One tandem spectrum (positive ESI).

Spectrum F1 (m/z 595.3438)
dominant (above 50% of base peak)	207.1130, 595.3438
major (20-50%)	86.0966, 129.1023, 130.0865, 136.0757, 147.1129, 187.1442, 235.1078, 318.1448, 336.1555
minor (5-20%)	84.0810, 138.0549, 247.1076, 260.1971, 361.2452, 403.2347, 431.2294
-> C28H47N6O8+; most likely C28H46N6O8 as [M+H]+. No structure assigned. Eluted at 87 s.
Annotated peaks: m/z 84.0810 C5H10N+; m/z 86.0966 C5H12N+; m/z 129.1023 C6H13N2O+; m/z 130.0865 C6H12NO2+; m/z 136.0757 C8H10NO+; m/z 138.0549 C7H8NO2+; m/z 147.1129 C6H15N2O2+; m/z 187.1442 C9H19N2O2+; m/z 207.1130 C11H15N2O2+; m/z 235.1078 C12H15N2O3+; m/z 247.1076 C13H15N2O3+; m/z 260.1971 C12H26N3O3+; m/z 318.1448 C16H20N3O4+; m/z 336.1555 C16H22N3O5+; m/z 361.2452 C16H33N4O5+; m/z 403.2347 C21H31N4O4+; m/z 431.2294 C22H31N4O5+; m/z 595.3438 precursor
Possible structures for C28H46N6O8 [M+H]+ (probability): CCC(C)C(NC(=O)C(NC(=O)C(Cc1ccccc1)NC(=O)C(N)CO)C(C)O)C(=O)NC(CCCCN)C(=O)O (in silico), p=11%; not listed, p=89%

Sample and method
Organism or sample type: Bacillus subtilis
Acquired on: Q-Exactive
Genotype: wild type
Dataset: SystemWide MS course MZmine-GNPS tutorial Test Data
